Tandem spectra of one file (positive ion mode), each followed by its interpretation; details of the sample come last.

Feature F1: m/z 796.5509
796.5496   100 precursor, 778.5355   60 C44H77NO8P+ loss of H2O, 184.0725   18 C9H12O4+•, 613.4841   5
737.4816   4, 737.4572   1
Assignment: Tentative composition C44H79NO9P+. It comes off at 4.2 min.

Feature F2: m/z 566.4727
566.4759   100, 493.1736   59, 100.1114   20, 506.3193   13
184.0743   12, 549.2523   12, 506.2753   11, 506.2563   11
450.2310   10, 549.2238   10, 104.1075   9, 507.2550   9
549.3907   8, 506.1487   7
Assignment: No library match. No formula scored well. Low-mass fragments fit 104.1075 C5H14NO+, 100.1114 C6H14N+. It comes off at 1.0 min.

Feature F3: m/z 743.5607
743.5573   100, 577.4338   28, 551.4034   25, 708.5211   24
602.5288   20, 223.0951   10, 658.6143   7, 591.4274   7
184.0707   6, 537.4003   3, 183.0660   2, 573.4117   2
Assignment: Tentative composition C47H76NaO5+. This ion alone may not settle the call. It comes off at 8.5 min.

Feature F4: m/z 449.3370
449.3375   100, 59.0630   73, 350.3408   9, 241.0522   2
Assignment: Tentative composition C26H45N2O4+. This ion alone may not settle the call. It comes off at 4.0 min.

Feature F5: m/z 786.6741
786.6721   100 precursor, 184.0733   90 C5H15NO4P+, 100.1129   18 C6H14N+, 784.0818   4
369.3502   3, 768.6453   3, 784.1252   3, 769.5576   3
310.3117   2, 311.3178   2
Assignment: Tentative composition C46H93NO6P+. This ion alone may not settle the call. It comes off at 8.9 min.

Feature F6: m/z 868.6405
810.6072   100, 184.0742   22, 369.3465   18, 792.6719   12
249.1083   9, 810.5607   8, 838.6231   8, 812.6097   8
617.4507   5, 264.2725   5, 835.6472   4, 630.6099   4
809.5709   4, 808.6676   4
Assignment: Tentative composition C47H92NNaO9P+. This ion alone may not settle the call. It comes off at 7.8 min.

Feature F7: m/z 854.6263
854.6232   100 precursor, 184.0726   20 C5H15NO4P+, 810.6011   11 C46H85NO8P+ loss of C2H4O, 851.8785   2
Assignment: Probably PC 40:4;O, C48H88NO9P, as [M+H]+. It comes off at 6.8 min.

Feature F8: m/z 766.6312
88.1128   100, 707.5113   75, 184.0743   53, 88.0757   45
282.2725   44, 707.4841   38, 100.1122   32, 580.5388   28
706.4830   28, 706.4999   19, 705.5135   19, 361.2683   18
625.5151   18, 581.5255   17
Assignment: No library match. No formula scored well. Low-mass fragments fit 100.1122 C6H14N+, 88.1128 C5H14N+, 88.0757 C4H10NO+. It comes off at 8.8 min.

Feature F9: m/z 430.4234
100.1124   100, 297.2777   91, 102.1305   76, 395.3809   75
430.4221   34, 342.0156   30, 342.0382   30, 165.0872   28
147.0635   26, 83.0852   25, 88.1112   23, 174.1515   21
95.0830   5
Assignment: Tentative composition C26H56NO3+. A better scan would help confirm this. It comes off at 3.9 min.

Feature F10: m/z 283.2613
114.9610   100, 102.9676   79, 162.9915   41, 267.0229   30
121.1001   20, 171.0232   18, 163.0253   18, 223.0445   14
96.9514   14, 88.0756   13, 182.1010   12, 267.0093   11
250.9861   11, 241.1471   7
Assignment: Tentative composition C18H35O2+. May be an in-source fragment. It comes off at 2.9 min.

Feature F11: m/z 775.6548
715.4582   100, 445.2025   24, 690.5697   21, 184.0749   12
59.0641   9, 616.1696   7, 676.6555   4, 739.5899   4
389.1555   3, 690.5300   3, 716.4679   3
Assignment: Tentative composition C47H87N2O6+. This ion alone may not settle the call. It comes off at 9.0 min.

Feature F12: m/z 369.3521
369.3521   100 precursor, 161.1312   12, 147.1166   11 C11H15+, 135.1165   7 C10H15+
175.1483   6 C13H19+, 149.1332   4 C11H17+, 133.1016   4 C10H13+, 243.2092   4
215.1789   4 C16H23+, 81.0714   4, 95.0856   4 C7H11+, 203.1784   3
119.0850   3 C9H11+, 109.1015   3 C8H13+
Assignment: Ion formula C27H45+; adduct and structure open. It comes off at 5.9 min.

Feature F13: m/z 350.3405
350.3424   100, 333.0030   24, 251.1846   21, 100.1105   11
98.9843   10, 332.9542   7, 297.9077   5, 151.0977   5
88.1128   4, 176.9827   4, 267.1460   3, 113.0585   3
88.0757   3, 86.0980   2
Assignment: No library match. No formula scored well. Low-mass fragments fit 88.1128 C5H14N+, 88.0757 C4H10NO+. It comes off at 3.7 min.

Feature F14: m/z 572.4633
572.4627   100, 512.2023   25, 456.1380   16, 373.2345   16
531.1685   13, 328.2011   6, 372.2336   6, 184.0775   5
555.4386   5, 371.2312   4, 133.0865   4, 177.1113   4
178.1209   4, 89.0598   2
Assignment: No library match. No formula scored well. Precursor loses NH3 to 555.4386. Low-mass fragments fit 133.0865 C6H13O3+, 89.0598 C4H9O2+. It comes off at 2.0 min.

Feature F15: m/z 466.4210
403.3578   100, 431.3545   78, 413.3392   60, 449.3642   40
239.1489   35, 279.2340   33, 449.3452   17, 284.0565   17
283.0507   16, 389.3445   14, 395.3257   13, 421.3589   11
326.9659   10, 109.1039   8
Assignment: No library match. No formula scored well. It comes off at 2.0 min.

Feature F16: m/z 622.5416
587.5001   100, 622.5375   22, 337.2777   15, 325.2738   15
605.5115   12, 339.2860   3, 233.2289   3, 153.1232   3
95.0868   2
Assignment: Ion formula C38H72NO5+; adduct and structure open. A better scan would help confirm this. It comes off at 7.4 min.

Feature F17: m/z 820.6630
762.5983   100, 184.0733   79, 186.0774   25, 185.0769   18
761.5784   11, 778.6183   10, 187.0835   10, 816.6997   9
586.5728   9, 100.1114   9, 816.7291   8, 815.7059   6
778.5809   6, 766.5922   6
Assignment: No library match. No formula scored well. Precursor loses C3H6 to 778.6183. Low-mass fragments fit 100.1114 C6H14N+. It comes off at 8.2 min.

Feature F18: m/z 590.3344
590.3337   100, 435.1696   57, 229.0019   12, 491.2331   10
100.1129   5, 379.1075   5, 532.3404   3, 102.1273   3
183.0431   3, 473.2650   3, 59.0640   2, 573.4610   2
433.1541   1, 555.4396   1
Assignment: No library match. No formula scored well. Low-mass fragments fit 102.1273 C6H16N+, 100.1129 C6H14N+. It comes off at 1.9 min.

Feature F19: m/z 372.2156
159.1169   100 C12H15+, 133.0638   43, 205.1274   19, 355.1135   17
144.0945   10 C11H12+•, 309.1805   10, 355.1855   8, 119.0912   8
105.0731   6, 151.0778   5, 131.0856   5 C10H11+, 372.2138   4 precursor
157.1018   4, 355.1001   3
Assignment: Tentative composition C22H30NO4+. A better scan would help confirm this. It comes off at 1.5 min.

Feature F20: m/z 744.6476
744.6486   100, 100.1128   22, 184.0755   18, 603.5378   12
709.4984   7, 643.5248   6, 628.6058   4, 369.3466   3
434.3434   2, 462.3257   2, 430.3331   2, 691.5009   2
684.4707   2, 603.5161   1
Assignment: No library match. No formula scored well. Low-mass fragments fit 100.1128 C6H14N+. It comes off at 8.0 min.

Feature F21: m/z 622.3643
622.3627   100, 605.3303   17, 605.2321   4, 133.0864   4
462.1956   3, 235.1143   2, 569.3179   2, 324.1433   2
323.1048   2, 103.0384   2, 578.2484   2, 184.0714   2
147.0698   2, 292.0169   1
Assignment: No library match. No formula scored well. Low-mass fragments fit 133.0864 C6H13O3+, 103.0384 C4H7O3+. It comes off at 0.3 min.

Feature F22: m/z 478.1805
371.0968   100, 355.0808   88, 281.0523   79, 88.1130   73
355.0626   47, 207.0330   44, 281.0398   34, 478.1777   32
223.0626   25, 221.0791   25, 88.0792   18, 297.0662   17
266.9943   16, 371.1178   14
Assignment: Reads as siloxane background ion. A better scan would help confirm this. It comes off at 4.4 min.

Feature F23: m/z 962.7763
927.7408   100, 601.5176   59, 647.5001   13 C41H68NaO4+, 625.5096   12 C40H67NO4+•
645.4867   10 C41H66NaO4+, 627.5327   7, 909.7300   6, 944.7565   6
309.2204   6, 643.4659   6, 285.2280   5, 617.5098   5 C37H70NaO5+
599.4954   4, 945.7188   4
Assignment: Tentative composition C59H105NNaO7+. This ion alone may not settle the call. It comes off at 9.2 min.

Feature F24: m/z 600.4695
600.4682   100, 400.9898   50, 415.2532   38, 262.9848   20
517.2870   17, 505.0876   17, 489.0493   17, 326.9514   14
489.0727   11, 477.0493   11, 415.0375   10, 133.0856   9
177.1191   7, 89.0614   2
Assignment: Tentative composition C30H66NO10+. It comes off at 4.5 min.

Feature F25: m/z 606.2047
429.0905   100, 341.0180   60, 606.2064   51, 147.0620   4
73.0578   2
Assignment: Reads as siloxane background ion. It comes off at 5.5 min.

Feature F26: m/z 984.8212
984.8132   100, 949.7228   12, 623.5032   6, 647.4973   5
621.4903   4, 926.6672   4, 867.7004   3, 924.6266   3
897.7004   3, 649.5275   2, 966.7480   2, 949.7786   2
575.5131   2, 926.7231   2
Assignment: Tentative composition C57H112N2O8P+. The selected precursor is its M+1 isotope peak. It comes off at 8.7 min.

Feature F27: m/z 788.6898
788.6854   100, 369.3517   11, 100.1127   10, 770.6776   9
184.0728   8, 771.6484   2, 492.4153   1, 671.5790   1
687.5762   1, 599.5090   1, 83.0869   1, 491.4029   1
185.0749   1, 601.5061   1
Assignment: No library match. No formula scored well. Precursor loses H2O to 770.6776. Low-mass fragments fit 100.1127 C6H14N+. It comes off at 9.1 min.

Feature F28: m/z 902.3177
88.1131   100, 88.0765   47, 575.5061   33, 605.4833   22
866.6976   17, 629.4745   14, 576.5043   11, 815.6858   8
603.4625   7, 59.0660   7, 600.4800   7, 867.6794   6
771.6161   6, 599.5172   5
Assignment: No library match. No formula scored well. Low-mass fragments fit 88.1131 C5H14N+, 88.0765 C4H10NO+. It comes off at 9.0 min.

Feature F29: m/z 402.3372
100.1119   100 C6H14N+, 402.3360   82 precursor, 83.0863   15 C6H11+, 88.1135   12
385.1933   11, 161.0979   11, 251.1327   9, 259.0664   7
255.1264   7, 342.1837   5, 74.0972   4
Assignment: Tentative composition C26H44NO2+. It comes off at 1.9 min.
Candidates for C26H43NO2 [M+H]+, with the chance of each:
- CC1CCCCN1C(=O)C1CCC2C3CCC4CC(C)(O)CCC4C3CCC12C (0.16)
- CC1(O)CCC2C(CCC3C2CCC2(C)C(C(=O)N4CCCCCC4)CCC32)C1 (0.08)
- CC1(O)CCC2C(CCC3C2CCC2(C)C(C(=O)NC4CCCCC4)CCC32)C1 (0.07)
- 2-(1-adamantyl)propan-2-yl N,N-dicyclohexylcarbamate, CC(C)(OC(=O)N(C1CCCCC1)C1CCCCC1)C12CC3CC(CC(C3)C1)C2 (0.04)
- something else (0.65)

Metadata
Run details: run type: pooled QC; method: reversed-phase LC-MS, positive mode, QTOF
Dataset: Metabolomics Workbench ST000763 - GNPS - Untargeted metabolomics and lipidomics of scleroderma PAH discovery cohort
